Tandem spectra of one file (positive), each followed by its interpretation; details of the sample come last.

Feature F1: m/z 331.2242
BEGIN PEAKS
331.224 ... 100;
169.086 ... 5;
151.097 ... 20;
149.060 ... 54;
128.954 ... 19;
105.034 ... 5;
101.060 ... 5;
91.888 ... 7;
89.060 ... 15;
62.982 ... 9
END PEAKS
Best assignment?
Best ion formula, uncertain: C19H32NaO3+. This ion alone may not settle the call. It comes off at 6.4 min.
Fragment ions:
- 101.060: C5H9O2+
- 105.034: C7H5O+
- 149.060: C9H9O2+
- 169.086: C9H13O3+
- 331.224: C19H32NaO3+ (precursor)

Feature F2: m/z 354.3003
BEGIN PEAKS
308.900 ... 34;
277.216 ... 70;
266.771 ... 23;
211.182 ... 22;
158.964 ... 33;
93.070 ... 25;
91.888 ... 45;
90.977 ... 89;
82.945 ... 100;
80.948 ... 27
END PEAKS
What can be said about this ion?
Best ion formula, uncertain: C21H40NO3+. Some main peaks are unassigned, so the spectrum may be mixed. It comes off at 6.4 min.

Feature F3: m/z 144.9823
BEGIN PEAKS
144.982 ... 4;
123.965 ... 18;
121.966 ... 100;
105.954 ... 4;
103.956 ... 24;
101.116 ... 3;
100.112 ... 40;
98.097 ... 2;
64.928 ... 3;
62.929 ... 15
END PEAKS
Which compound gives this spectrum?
Reads as inorganic or metal-containing ion. It comes off at 6.4 min.

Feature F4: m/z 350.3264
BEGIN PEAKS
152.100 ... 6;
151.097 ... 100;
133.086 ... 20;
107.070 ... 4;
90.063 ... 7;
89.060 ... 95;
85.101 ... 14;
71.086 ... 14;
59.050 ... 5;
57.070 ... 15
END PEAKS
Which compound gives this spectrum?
[M+NH4]+ of C19H40O4; a weak lead is 2-[2-(2-tridecoxyethoxy)ethoxy]ethanol, CCCCCCCCCCCCCOCCOCCOCCO or something close to it. Class: Organooxygen compounds. It comes off at 6.4 min.
Possible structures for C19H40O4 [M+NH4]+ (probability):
- 2-[2-(2-tridecoxyethoxy)ethoxy]ethanol, CCCCCCCCCCCCCOCCOCCOCCO: 0.58
- 2-[2-[2-(11-methyldodecoxy)ethoxy]ethoxy]ethanol, CC(C)CCCCCCCCCCOCCOCCOCCO: 0.07
- other: 0.35
Fragment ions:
- 57.070: C4H9+
- 59.050: C3H7O+
- 71.086: C5H11+
- 85.101: C6H13+
- 107.070: C4H11O3+
- 151.097: C6H15O4+

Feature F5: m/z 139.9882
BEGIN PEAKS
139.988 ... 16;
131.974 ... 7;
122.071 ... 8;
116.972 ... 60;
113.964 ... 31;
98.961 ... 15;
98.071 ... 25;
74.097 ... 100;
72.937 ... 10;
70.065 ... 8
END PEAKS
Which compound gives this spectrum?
Reads as inorganic or metal-containing ion. This scan alone may not settle the call. It comes off at 6.4 min.

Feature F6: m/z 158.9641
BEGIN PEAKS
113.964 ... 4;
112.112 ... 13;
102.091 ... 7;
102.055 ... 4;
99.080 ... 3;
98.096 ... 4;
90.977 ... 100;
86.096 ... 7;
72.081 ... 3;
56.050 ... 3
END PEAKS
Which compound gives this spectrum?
Unknown. It comes off at 6.5 min.

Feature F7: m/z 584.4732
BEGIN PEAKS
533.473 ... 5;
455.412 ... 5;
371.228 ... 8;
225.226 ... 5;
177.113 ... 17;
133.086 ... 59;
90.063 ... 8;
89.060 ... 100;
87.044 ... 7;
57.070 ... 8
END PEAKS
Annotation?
[M+NH4]+ of C30H62O9; a weak lead is CCCCCCCCCCCCCCOCCOCCOCCOCCOCCOCCOCCOCCO or something close to it. Class: Organooxygen compounds. It comes off at 6.5 min.
Possible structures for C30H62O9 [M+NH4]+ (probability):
- CCCCCCCCCCCCCCOCCOCCOCCOCCOCCOCCOCCOCCO: 0.56
- other: 0.44
Fragment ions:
- 57.070: C4H9+
- 87.044: C4H7O2+
- 89.060: C4H9O2+
- 133.086: C6H13O3+
- 177.113: C8H17O4+
- 371.228: C16H35O9+
- 455.412: C28H55O4+

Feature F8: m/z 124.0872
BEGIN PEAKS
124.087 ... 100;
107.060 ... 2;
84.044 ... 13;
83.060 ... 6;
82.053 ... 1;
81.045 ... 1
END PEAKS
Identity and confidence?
Composition C6H10N3+; not identified further. It comes off at 6.6 min.
